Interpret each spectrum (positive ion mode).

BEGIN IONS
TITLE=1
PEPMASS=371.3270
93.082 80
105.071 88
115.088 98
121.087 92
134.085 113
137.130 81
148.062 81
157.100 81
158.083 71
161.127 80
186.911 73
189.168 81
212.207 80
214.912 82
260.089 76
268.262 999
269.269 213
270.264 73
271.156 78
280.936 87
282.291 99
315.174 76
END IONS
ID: Tentative composition C21H43N2O3+. This scan alone may not settle the call. (p = 0.79). Eluted at 6.2 min.
Peak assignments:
  121.087: C5H13O3+
  157.100: C12H13+
  161.127: C7H17N2O2+
  268.262: C17H34NO+

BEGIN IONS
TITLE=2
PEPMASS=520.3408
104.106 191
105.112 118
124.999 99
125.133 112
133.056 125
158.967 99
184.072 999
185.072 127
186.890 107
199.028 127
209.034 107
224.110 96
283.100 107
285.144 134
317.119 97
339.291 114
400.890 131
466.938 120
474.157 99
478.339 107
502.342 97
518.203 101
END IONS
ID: A weak lead: LPC 18:2, C26H50NO7P, [M+H]+. This scan alone may not settle the call. (p = 0.52). Eluted at 6.2 min.
Peak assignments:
  104.106: C5H14NO+
  124.999: C2H6O4P+
  125.133: C9H17+
  285.144: C11H26O6P+
  339.291: C24H37N+•

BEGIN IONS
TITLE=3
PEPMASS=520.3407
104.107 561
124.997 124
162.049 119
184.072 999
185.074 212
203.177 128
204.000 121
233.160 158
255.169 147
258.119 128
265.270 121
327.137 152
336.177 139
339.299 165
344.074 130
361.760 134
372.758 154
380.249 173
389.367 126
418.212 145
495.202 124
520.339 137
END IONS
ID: Composition C26H51NO7P+; not identified further. This scan alone may not settle the call. Eluted at 6.2 min.

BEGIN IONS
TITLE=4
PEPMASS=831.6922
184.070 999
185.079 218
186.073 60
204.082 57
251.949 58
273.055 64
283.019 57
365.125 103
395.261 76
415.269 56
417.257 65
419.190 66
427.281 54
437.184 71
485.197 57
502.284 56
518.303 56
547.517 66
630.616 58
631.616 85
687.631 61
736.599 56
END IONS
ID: Tentative composition C47H96N2O7P+. Eluted at 6.5 min.

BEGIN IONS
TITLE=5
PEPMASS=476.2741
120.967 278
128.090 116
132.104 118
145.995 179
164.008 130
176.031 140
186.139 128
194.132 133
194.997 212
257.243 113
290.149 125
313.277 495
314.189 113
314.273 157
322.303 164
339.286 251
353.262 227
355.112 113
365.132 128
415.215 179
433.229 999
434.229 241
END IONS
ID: A weak lead: LPE 16:0, C21H44NO7P, [M+Na]+. Eluted at 6.7 min.

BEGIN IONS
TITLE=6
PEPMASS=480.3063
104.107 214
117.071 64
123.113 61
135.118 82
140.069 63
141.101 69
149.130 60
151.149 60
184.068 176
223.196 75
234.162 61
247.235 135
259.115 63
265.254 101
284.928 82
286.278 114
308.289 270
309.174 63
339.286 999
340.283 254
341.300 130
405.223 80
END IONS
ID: Tentative composition C23H47NO7P+. Likely class: Glycerophospholipids. This scan alone may not settle the call. (p = 0.80). Eluted at 6.8 min.
Peak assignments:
  104.107: C5H14NO+
  339.286: C21H39O3+
  340.283: C20H38NO3+

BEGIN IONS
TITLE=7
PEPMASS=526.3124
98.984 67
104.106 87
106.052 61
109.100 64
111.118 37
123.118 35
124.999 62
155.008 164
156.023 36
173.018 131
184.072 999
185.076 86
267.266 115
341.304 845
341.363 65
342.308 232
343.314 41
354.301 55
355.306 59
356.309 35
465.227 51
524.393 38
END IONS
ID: A weak lead: LPS 18:0, C24H48NO9P, [M+H]+. (p = 0.56). Eluted at 7.1 min.
Peak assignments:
  98.984: H4O4P+
  104.106: C5H14NO+
  109.100: C8H13+
  124.999: C2H6O4P+
  267.266: C18H35O+
  341.304: C21H41O3+
  354.301: C21H40NO3+

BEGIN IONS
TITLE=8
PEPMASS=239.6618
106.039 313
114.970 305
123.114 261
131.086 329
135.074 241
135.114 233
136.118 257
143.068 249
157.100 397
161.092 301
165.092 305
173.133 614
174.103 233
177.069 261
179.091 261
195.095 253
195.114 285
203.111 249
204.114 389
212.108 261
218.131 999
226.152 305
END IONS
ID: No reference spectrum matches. Formula: undetermined. Eluted at 7.4 min.

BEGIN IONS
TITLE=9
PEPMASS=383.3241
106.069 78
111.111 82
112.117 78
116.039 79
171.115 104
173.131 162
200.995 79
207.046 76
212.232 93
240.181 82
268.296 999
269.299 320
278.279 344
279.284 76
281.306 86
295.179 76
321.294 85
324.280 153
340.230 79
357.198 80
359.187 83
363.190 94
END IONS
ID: Tentative composition C22H43N2O3+. This scan alone may not settle the call. Eluted at 7.4 min.

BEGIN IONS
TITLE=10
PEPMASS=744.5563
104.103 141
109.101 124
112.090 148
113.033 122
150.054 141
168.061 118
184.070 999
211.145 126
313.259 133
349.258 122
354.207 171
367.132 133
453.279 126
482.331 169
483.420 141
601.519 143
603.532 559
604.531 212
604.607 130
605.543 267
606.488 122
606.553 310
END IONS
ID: Tentative composition C40H79N3O7P+. This scan alone may not settle the call. (p = 0.71). Eluted at 7.4 min.
Peak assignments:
  109.101: C8H13+
  150.054: C8H8NO2+
  211.145: C9H24O3P+
  482.331: C22H49N3O6P+
  606.488: C36H67N2O3P+•

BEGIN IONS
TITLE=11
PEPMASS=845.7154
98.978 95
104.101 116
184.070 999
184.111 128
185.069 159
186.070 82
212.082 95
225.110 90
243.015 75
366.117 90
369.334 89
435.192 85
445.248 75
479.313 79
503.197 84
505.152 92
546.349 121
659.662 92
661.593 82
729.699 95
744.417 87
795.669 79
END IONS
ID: Tentative composition C47H98N4O6P+. Another ion of the same compound would help confirm this. (p = 0.57). Eluted at 7.4 min.
Peak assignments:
  184.111: C13H14N+
  185.069: C11H9N2O+
  369.334: C23H45O3+

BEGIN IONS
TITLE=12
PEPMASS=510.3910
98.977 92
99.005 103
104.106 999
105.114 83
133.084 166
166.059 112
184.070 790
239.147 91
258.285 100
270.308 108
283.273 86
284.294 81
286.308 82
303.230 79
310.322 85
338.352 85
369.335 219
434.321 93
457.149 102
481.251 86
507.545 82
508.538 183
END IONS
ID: A weak lead: LPC O-18:0, C26H56NO6P, [M+H]+. Some main peaks are unassigned, so the spectrum may be mixed. Eluted at 7.6 min.

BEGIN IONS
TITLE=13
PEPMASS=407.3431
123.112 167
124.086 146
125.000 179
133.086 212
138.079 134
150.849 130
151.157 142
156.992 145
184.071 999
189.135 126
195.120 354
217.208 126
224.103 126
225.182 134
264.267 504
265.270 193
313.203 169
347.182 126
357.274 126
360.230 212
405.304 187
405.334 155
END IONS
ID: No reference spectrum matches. Formula: undetermined. Fragments with one fitting formula: 133.086 C6H13O3+. Possible markers: 133.086 (polyethylene glycol unit). Eluted at 7.8 min.

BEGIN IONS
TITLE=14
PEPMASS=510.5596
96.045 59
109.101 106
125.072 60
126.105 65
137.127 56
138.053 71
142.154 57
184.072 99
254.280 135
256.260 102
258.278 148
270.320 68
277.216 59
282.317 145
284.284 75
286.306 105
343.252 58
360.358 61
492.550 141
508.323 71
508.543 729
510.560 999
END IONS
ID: Tentative composition C34H72NO+. Eluted at 8.7 min.

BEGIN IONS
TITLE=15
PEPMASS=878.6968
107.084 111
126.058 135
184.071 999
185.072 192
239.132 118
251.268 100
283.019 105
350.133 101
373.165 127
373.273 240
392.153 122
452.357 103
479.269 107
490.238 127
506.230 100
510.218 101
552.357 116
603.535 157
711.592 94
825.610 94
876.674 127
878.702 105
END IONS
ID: Tentative composition C52H97NO7P+. (p = 0.57). Eluted at 8.7 min.
Peak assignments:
  350.133: C14H25NO7P+
  373.273: C24H37O3+
  552.357: C31H53O6P+•
  603.535: C39H71O4+
  878.702: C52H97NO7P+ precursor

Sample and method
Study organism: Homo sapiens
Acquired on: maXis
Dose: pH 7.5
Title: WinCF pH Experiment Dec 2015
Repository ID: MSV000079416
